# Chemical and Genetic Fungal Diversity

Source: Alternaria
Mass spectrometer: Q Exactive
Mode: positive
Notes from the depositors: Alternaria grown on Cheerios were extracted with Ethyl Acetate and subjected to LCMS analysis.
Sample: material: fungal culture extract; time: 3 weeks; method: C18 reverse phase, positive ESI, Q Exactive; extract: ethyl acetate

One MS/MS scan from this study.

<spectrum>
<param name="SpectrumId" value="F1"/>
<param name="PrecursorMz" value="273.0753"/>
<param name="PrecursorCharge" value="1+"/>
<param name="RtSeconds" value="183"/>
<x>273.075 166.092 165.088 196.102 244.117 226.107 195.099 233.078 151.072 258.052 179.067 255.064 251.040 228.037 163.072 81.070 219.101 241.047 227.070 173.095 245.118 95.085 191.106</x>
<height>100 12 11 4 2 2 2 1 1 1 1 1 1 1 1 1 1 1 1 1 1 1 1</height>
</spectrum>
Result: Ion formula probably C15H13O5+. A better scan would help confirm this.
